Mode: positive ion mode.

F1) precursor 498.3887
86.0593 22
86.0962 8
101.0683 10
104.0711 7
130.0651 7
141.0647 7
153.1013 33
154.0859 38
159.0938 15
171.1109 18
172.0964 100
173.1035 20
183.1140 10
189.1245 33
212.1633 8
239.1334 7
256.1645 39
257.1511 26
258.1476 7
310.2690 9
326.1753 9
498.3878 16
Ion formula probably C27H52N3O5+. (p = 0.72). Retention time: 391 s.
Fragment ions: 86.0593 C4H8NO+; 86.0962 C5H12N+; 104.0711 C4H10NO2+; 130.0651 C9H8N+; 141.0647 C6H9N2O2+; 153.1013 C8H13N2O+; 154.0859 C8H12NO2+; 171.1109 C8H15N2O2+; 172.0964 C8H14NO3+; 183.1140 C9H15N2O2+; 189.1245 C8H17N2O3+; 212.1633 C12H22NO2+; 256.1645 C12H22N3O3+; 498.3878 C27H52N3O5+ precursor

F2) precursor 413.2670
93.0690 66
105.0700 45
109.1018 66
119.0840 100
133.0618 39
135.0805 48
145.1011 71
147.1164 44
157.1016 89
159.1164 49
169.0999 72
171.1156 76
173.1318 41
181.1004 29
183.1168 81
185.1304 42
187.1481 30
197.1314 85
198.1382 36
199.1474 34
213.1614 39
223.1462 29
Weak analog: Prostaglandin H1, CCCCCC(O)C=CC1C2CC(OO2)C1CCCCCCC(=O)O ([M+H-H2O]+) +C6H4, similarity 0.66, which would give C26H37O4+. By mass alone: 109.1018 C8H13+. Retention time: 378 s.

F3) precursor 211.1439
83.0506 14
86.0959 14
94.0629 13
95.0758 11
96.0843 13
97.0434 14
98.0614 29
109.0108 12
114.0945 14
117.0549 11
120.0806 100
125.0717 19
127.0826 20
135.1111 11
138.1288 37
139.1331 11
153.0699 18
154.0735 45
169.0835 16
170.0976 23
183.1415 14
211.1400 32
Ion formula probably C11H19N2O2+. (p = 0.80). Retention time: 432 s.
Ranked candidates: 0.10 Cyclo(proline-leucine), CC(C)CC1NC(=O)C2CCCN2C1=O as [M+H]+; 0.04 COCCc1ccc(NC(C)=O)cc1 as [M+NH4]+ (in silico); 0.86 none of these
Fragment ions: 83.0506 C5H7O+; 86.0959 C5H12N+; 98.0614 C5H8NO+; 120.0806 C8H10N+; 125.0717 C6H9N2O+; 135.1111 C5H15N2O2+; 138.1288 C9H16N+

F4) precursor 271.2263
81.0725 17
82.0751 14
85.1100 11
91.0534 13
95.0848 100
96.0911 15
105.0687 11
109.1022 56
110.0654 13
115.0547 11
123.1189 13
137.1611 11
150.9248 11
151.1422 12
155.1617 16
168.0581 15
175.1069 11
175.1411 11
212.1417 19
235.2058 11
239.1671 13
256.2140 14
Ion formula probably C16H31O3+. Retention time: 381 s.

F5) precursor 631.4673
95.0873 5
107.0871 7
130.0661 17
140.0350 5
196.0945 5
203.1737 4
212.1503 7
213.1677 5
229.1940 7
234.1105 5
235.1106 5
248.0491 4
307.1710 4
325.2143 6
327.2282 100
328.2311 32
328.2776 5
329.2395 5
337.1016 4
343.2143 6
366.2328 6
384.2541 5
Ion formula probably C40H64NaO4+. This scan alone may not settle the call. (p = 0.70). Retention time: 447 s.
Fragment ions: 95.0873 C7H11+; 107.0871 C8H11+

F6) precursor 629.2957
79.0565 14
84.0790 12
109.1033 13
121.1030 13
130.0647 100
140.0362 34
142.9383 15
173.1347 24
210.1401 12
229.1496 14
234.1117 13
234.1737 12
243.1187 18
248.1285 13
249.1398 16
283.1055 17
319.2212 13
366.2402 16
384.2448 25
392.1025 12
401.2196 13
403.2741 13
By mass alone: 121.1030 C9H13+, 84.0790 C5H10N+. Retention time: 399 s.

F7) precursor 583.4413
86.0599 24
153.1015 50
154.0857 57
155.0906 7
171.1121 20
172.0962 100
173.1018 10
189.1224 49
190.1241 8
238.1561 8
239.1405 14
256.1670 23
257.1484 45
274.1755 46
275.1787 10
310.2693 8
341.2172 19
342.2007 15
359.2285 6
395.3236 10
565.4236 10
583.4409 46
C31H59N4O6+; most likely C31H58N4O6 as [M+H]+. No structure assigned. (p = 0.78). Retention time: 378 s.
Ranked candidates for C31H58N4O6 [M+H]+: 0.12 CCCCCCCCCCCCCCC(=O)NCCCC(=O)NCCCC(=O)NCCCC(=O)NCCCC(=O)O (in silico); 0.88 none of these
Fragment ions: 86.0599 C4H8NO+; 153.1015 C8H13N2O+; 154.0857 C8H12NO2+; 171.1121 C8H15N2O2+; 172.0962 C8H14NO3+; 189.1224 C8H17N2O3+; 238.1561 C12H20N3O2+; 274.1755 C12H24N3O4+; 341.2172 C16H29N4O4+; 342.2007 C16H28N3O5+; 359.2285 C16H31N4O5+; 583.4409 C31H59N4O6+ precursor

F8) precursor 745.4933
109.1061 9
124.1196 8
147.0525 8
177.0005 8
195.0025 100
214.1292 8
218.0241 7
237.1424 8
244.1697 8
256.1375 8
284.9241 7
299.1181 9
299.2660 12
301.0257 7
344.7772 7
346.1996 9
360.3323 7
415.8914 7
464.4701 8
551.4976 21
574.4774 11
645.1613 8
Ion formula probably C38H75NaO10P+. Retention time: 538 s.
Fragment ions: 177.0005 C3H6NaO7+; 195.0025 C3H9NaO6P+

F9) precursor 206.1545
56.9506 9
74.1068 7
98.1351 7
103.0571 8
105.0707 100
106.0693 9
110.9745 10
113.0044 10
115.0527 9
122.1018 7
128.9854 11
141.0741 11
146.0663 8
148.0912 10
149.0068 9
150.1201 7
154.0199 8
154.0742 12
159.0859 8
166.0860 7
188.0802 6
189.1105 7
The ion is C13H20NO+. This scan alone may not settle the call. (p = 0.97). Retention time: 393 s.
Fragment ions: 105.0707 C8H9+

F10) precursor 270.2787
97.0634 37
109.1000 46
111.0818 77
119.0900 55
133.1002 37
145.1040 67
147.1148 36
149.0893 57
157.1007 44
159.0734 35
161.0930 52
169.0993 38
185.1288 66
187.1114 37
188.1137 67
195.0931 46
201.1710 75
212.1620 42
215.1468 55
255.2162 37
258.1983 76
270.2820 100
The ion is C17H36NO+. This scan alone may not settle the call. Much of the strong signal is not assigned to this ion. Retention time: 494 s.

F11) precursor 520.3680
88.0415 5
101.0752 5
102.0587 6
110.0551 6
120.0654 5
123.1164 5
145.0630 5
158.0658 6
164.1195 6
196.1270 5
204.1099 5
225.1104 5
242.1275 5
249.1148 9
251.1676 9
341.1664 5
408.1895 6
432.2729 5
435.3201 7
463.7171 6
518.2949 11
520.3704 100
Ion formula probably C27H51N3NaO5+. Another ion of the same compound would help confirm this. (p = 0.65). Retention time: 392 s.
Fragment ions: 120.0654 C4H10NO3+; 164.1195 C9H14N3+; 196.1270 C6H18N3O4+; 204.1099 C9H15N3NaO+; 432.2729 C23H39NNaO5+; 520.3704 C27H51N3NaO5+ precursor

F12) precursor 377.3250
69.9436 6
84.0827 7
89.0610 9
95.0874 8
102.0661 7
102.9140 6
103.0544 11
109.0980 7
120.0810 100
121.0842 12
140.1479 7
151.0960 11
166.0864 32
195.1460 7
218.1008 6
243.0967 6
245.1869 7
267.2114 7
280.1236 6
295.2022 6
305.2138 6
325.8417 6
By mass alone: 95.0874 C7H11+, 89.0610 C4H9O2+, 84.0827 C5H10N+. Retention time: 466 s.

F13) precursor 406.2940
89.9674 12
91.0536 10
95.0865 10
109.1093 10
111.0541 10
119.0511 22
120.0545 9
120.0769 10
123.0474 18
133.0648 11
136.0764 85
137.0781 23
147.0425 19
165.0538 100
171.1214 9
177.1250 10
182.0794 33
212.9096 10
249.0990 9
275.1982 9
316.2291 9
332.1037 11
Tentatively Tyr-C15:0, CCCCCCCCCCCCCCC(=O)NC(Cc1ccc(O)cc1)C(=O)O or a related isomer (C24H39NO4, [M+H]+). Class: Carboxylic acids and derivatives. (p = 0.65). Retention time: 437 s.
Ranked candidates for C24H39NO4 [M+H]+: 0.22 Tyr-C15:0, CCCCCCCCCCCCCCC(=O)NC(Cc1ccc(O)cc1)C(=O)O; 0.03 methyl 3-(4-hydroxyphenyl)-2-(tetradecanoylamino)propanoate, CCCCCCCCCCCCCC(=O)NC(Cc1ccc(O)cc1)C(=O)OC; 0.75 none of these
Fragment ions: 91.0536 C7H7+; 95.0865 C7H11+; 119.0511 C8H7O+; 133.0648 C9H9O+; 136.0764 C8H10NO+; 147.0425 C9H7O2+; 165.0538 C9H9O3+; 182.0794 C9H12NO3+; 275.1982 C18H27O2+; 316.2291 C20H30NO2+

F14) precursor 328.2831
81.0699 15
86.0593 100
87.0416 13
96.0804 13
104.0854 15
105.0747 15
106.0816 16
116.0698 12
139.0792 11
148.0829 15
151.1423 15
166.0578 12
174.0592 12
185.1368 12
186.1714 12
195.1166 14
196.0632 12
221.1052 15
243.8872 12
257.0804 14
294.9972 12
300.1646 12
Ion formula probably C19H38NO3+. Retention time: 434 s.

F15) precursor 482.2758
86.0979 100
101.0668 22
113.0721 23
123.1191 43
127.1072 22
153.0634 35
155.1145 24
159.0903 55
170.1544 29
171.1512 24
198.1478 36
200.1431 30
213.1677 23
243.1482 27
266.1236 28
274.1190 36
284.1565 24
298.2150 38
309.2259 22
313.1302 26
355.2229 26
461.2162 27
By mass alone: 171.1512 C9H19N2O+, 113.0721 C5H9N2O+, 86.0979 C5H12N+. Commonly read as 86.0979 (leucine or isoleucine immonium), though other structures fit. Retention time: 414 s.

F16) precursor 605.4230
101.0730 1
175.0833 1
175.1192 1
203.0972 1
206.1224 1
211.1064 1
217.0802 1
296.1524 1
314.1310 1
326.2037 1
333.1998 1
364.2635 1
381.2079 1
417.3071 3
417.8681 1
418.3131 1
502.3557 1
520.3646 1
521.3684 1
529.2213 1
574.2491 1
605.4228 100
C31H58N4NaO6+; most likely C31H58N4O6 as [M+Na]+. No structure assigned. Another ion of the same compound would help confirm this. (p = 0.72). Retention time: 379 s.
Fragment ions: 326.2037 C14H29N3NaO4+; 364.2635 C20H34N3O3+; 381.2079 C16H30N4NaO5+; 605.4228 C31H58N4NaO6+ precursor

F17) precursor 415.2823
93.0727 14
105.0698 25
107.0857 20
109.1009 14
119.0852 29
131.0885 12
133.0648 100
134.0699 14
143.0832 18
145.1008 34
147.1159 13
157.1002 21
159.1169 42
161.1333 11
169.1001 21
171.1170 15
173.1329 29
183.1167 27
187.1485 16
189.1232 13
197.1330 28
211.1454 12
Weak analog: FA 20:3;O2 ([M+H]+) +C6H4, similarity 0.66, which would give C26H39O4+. Formula candidates: C24H40NaO4+ 0.08. Retention time: 386 s.

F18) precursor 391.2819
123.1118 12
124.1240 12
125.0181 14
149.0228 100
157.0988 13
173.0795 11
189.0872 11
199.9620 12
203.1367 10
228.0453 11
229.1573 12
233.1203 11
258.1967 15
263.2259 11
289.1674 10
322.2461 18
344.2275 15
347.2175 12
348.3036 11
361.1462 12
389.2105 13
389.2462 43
Ion formula probably C24H39O4+. This scan alone may not settle the call. Much of the strong signal is not assigned to this ion. Retention time: 601 s.

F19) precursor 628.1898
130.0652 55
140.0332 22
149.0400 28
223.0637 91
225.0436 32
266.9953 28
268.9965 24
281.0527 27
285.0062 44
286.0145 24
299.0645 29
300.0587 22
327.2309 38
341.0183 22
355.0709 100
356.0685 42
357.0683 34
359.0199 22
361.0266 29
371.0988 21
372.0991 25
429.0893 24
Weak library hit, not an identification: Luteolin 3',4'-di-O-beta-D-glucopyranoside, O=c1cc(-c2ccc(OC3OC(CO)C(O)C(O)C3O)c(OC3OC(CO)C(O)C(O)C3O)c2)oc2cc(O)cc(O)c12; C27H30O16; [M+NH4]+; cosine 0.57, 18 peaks. Retention time: 552 s.

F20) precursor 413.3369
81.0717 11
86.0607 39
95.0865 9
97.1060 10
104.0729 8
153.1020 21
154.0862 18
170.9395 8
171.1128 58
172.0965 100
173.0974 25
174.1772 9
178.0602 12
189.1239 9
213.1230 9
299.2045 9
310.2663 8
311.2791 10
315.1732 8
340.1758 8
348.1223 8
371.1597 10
C23H45N2O4+; most likely C23H44N2O4 as [M+H]+. No structure assigned. (p = 0.75). Retention time: 406 s.
Ranked candidates for C23H44N2O4 [M+H]+: 0.38 5-oxo-2-(pentadecanoylamino)-5-(propylamino)pentanoic acid, CCCCCCCCCCCCCCC(=O)NC(CCC(=O)NCCC)C(=O)O; 0.62 none of these
Fragment ions: 81.0717 C6H9+; 86.0607 C4H8NO+; 95.0865 C7H11+; 153.1020 C8H13N2O+; 154.0862 C8H12NO2+; 171.1128 C8H15N2O2+; 172.0965 C8H14NO3+; 189.1239 C8H17N2O3+; 213.1230 C10H17N2O3+

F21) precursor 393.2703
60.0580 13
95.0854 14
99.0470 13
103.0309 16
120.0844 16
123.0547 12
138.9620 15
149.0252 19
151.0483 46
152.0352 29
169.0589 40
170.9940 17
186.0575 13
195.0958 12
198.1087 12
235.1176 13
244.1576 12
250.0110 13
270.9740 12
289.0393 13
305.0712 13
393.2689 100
Ion formula probably C20H38N2NaO4+. Another ion of the same compound would help confirm this. (p = 0.89). Retention time: 392 s.
Fragment ions: 95.0854 C7H11+; 149.0252 C8H5O3+; 151.0483 C5H8N2NaO2+; 152.0352 C7H6NO3+; 198.1087 C8H17NNaO3+; 393.2689 C20H38N2NaO4+ precursor

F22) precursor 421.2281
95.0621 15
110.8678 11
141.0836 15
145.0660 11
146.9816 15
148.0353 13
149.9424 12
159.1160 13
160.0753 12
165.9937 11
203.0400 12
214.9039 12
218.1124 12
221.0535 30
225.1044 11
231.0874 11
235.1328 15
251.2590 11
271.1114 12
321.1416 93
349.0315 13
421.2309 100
Tentatively Tri(butoxyethyl)phosphate, CCCCOCCOP(=O)(OCCOCCCC)OCCOCCCC (C18H39O7P, [M+Na]+). Retention time: 411 s.

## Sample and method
Source given for the study: environmental samples
Mass spectrometer: maXis
Study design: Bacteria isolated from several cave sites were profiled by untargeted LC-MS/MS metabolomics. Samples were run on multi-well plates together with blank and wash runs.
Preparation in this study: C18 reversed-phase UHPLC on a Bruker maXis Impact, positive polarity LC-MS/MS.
Material: bacterial isolate
Setting: cave
Project: Cave Bacteria Metabolic Profiling
